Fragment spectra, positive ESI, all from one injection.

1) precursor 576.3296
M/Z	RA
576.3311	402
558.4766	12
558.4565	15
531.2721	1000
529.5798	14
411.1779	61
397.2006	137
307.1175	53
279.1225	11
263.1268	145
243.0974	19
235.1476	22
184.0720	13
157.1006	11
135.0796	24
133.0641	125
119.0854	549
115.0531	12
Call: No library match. Ranked ion formulas (unconfirmed): C35H46NO6+ (90% of fragment height); C28H51NO9P+ (93% of fragment height). Losses from the precursor: C2H7N to 531.2721. Low-mass fragments fit 119.0854 C9H11+. It comes off at 2.8 min.

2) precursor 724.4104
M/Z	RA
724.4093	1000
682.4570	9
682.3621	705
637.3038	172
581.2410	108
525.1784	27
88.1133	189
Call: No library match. Ranked ion formulas (unconfirmed): C34H62NO15+ (77% of fragment height). Losses from the precursor: C3H6 to 682.3621. It comes off at 2.8 min.

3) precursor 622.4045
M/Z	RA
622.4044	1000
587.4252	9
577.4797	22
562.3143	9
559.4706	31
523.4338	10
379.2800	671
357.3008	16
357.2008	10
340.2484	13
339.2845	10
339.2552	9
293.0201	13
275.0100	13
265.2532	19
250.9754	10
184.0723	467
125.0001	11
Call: Best ion formula, uncertain: C31H61NO9P+. It comes off at 3.0 min.

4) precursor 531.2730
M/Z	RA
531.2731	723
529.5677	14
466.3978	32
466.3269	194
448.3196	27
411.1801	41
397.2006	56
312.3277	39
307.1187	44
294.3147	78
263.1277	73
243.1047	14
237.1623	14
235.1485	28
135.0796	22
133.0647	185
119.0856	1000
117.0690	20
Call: Best ion formula, uncertain: C33H39O6+. This ion alone may not settle the call. It comes off at 3.0 min.
Peak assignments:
- 119.0856 C9H11+
- 133.0647 C9H9O+
- 263.1277 C15H19O4+
- 307.1187 C16H19O6+
- 397.2006 C24H29O5+
- 411.1801 C24H27O6+
- 531.2731 C33H39O6+ precursor

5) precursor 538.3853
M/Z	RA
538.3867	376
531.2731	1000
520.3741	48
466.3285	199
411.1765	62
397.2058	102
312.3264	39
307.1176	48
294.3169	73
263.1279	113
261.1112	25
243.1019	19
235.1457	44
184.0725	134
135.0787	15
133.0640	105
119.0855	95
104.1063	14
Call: Composition C27H57NO7P+; not identified further. Much of the strong signal is not assigned to this ion. It comes off at 3.0 min.

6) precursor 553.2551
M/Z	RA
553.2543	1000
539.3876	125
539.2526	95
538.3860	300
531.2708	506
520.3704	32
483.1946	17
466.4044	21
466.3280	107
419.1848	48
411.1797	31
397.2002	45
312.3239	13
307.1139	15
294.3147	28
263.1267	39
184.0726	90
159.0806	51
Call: Best ion formula, uncertain: C33H38NaO6+. This ion alone may not settle the call. Much of the strong signal is not assigned to this ion. It comes off at 3.0 min.

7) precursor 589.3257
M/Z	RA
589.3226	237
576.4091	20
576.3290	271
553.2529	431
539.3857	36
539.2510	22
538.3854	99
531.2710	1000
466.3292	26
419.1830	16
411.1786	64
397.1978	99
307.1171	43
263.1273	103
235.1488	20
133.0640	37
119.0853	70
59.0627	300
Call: Best ion formula, uncertain: C35H45N2O6+. This ion alone may not settle the call. It comes off at 3.0 min.
Peak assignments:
- 119.0853 C9H11+
- 263.1273 C15H19O4+
- 307.1171 C16H19O6+
- 411.1786 C24H27O6+
- 531.2710 C33H39O6+ (loss of C2H6N2)
- 589.3226 C35H45N2O6+ precursor

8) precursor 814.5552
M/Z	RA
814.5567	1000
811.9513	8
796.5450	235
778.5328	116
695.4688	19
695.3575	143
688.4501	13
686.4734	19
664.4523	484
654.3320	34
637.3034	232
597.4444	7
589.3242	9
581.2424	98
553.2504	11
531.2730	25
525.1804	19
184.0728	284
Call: Best ion formula, uncertain: C44H81NO10P+. This spectrum alone may not be enough to confirm it. It comes off at 3.0 min.
Peak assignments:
- 531.2730 C26H44O9P+
- 778.5328 C44H77NO8P+ (loss of 2 H2O)
- 796.5450 C44H79NO9P+ (loss of H2O)
- 814.5567 C44H81NO10P+ precursor

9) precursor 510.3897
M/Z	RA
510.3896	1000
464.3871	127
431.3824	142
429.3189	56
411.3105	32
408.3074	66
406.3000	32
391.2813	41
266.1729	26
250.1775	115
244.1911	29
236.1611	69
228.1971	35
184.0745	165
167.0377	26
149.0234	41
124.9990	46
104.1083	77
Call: Likely formula C26H56NO6P ([M+H]+, ion C26H57NO6P+). It comes off at 3.1 min.

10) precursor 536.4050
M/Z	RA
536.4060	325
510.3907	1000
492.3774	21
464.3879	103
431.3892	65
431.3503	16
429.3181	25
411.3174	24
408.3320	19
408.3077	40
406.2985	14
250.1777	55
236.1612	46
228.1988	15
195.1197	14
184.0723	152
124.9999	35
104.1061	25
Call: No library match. Ranked ion formulas (unconfirmed): C30H54N3O5+ (80% of fragment height). It comes off at 3.1 min.

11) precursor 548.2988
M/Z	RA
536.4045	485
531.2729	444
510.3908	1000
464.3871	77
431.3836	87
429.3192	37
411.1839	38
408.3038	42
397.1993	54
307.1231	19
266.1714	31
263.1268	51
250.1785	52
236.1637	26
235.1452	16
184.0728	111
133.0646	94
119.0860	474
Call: Best ion formula, uncertain: C33H42NO6+. A better scan would help confirm this. Much of the strong signal is not assigned to this ion. It comes off at 3.1 min.

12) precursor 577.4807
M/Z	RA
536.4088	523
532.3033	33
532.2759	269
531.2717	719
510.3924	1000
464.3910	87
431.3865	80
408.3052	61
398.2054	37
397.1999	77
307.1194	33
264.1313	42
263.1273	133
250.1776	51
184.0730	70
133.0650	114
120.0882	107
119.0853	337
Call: Best ion formula, uncertain: C36H65O5+. A better scan would help confirm this. Much of the strong signal is not assigned to this ion. It comes off at 3.1 min.

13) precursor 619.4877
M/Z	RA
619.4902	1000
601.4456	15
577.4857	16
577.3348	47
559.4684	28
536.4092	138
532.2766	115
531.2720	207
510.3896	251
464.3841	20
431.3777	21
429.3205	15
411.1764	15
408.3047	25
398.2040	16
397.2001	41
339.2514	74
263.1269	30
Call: Best ion formula, uncertain: C36H68NaO6+. This ion alone may not settle the call. It comes off at 3.1 min.

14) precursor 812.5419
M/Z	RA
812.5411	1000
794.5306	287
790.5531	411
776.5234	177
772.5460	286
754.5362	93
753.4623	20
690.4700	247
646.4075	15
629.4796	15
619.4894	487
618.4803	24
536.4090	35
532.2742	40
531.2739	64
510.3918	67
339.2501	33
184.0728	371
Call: Probably PC 36:5;O2, C44H78NO10P, as [M+H]+. It comes off at 3.1 min.
Peak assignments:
- 531.2739 C26H44O9P+
- 536.4090 C28H59NO6P+
- 619.4894 C38H67O6+
- 754.5362 C42H77NO8P+ (loss of C2H2O2)
- 776.5234 C44H75NO8P+ (loss of 2 H2O)
- 794.5306 C44H77NO9P+ (loss of H2O)
- 812.5411 C44H79NO10P+ precursor

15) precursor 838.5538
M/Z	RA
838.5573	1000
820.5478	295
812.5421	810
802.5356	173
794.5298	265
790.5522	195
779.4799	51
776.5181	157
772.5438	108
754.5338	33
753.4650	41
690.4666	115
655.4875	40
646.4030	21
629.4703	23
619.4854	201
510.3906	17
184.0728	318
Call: A weak lead: PC 38:6;O2, C46H80NO10P, [M+H]+. A better scan would help confirm this. It comes off at 3.1 min.
Peak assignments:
- 619.4854 C38H68O4P+
- 753.4650 C41H70O10P+ (loss of C5H11N)
- 754.5338 C42H77NO8P+ (loss of C4H4O2)
- 772.5438 C42H79NO9P+ (loss of C4H2O)
- 776.5181 C44H75NO8P+ (loss of C2H6O2)
- 779.4799 C43H72O10P+ (loss of C3H9N)
- 794.5298 C44H77NO9P+ (loss of C2H4O)
- 802.5356 C46H77NO8P+ (loss of 2 H2O)
- 812.5421 C44H79NO10P+ (loss of C2H2)
- 820.5478 C46H79NO9P+ (loss of H2O)
- 838.5573 C46H81NO10P+ precursor

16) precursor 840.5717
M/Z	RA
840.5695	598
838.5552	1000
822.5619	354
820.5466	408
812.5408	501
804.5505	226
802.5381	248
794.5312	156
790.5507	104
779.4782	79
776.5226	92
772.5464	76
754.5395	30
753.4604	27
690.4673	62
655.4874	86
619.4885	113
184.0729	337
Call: Best ion formula, uncertain: C46H83NO10P+. It comes off at 3.1 min.

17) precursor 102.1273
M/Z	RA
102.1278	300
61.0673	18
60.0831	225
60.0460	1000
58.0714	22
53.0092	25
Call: Best ion formula, uncertain: C6H16N+. Much of the strong signal is not assigned to this ion. It comes off at 3.1 min.

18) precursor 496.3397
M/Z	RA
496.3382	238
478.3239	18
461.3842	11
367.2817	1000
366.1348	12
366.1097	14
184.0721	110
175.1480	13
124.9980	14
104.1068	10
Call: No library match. Ranked ion formulas (unconfirmed): C31H46NO4+ (73% of fragment height); C24H51NO7P+ (73% of fragment height). The first would be C31H45NO4 as [M+H]+. It comes off at 3.1 min.

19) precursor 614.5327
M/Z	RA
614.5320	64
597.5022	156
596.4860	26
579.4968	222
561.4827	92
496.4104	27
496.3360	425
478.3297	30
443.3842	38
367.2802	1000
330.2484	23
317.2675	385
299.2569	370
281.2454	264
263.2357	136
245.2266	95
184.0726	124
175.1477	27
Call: Best ion formula, uncertain: C36H72NO6+. A better scan would help confirm this. It comes off at 3.1 min.

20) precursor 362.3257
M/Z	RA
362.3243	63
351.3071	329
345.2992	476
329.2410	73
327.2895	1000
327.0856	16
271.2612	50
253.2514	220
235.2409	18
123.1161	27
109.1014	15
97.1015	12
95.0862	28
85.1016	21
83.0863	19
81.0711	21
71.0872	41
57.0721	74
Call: Probably MG 17:0, C20H40O4, as [M+NH4]+. It comes off at 3.2 min.
Peak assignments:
- 253.2514 C17H33O+
- 271.2612 C17H35O2+ (loss of C3H9NO2)
- 327.2895 C20H39O3+ (loss of H2O + NH3)
- 345.2992 C20H41O4+ (loss of NH3)
- 362.3243 C20H44NO4+ precursor

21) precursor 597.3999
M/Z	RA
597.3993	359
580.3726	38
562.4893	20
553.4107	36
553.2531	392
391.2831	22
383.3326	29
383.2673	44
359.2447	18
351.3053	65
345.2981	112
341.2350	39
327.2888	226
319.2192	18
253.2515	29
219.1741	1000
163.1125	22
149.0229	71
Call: Tentatively Cn1c(=O)n(Cc2cc(C(C)(C)C)c(O)c(C(C)(C)C)c2)c(=O)n(Cc2cc(C(C)(C)C)c(O)c(C(C)(C)C)c2)c1=O (C34H49N3O5, [M+NH4]+). It comes off at 3.2 min.
Peak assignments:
- 149.0229 C8H5O3+
- 219.1741 C15H23O+
- 327.2888 C20H39O3+
- 351.3053 C26H39+
- 383.2673 C24H35N2O2+
- 597.3993 C34H53N4O5+ precursor
Candidates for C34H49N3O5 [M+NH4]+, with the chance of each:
- Cn1c(=O)n(Cc2cc(C(C)(C)C)c(O)c(C(C)(C)C)c2)c(=O)n(Cc2cc(C(C)(C)C)c(O)c(C(C)(C)C)c2)c1=O, p=0.61
- not listed, p=0.39

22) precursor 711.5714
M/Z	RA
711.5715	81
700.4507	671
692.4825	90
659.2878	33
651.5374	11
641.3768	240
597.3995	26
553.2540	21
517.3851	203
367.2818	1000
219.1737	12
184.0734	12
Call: Composition C40H80NaO8+; not identified further. This ion alone may not settle the call. Much of the strong signal is not assigned to this ion. It comes off at 3.2 min.

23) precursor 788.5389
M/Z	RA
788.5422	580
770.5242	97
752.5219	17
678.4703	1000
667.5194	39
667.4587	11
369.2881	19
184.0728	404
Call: Likely formula C42H78NO10P ([M+H]+, ion C42H79NO10P+). It comes off at 3.2 min.
Peak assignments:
- 678.4703 C35H69NO9P+
- 788.5422 C42H79NO10P+ precursor

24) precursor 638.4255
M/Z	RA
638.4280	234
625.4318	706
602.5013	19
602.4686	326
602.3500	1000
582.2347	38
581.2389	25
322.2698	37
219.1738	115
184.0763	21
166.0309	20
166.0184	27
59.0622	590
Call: Best ion formula, uncertain: C36H56N5O5+. This ion alone may not settle the call. Much of the strong signal is not assigned to this ion. It comes off at 3.2 min.

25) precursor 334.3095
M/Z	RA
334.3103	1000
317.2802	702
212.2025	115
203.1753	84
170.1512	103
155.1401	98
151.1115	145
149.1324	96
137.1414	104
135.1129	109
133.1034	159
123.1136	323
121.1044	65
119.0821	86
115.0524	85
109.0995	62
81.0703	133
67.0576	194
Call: Best ion formula, uncertain: C22H40NO+. It comes off at 3.3 min.

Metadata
Sample origin: Homo sapiens
Study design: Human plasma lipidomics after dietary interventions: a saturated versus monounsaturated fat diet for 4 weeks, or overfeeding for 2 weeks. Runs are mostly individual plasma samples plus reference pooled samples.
Material: plasma
Title: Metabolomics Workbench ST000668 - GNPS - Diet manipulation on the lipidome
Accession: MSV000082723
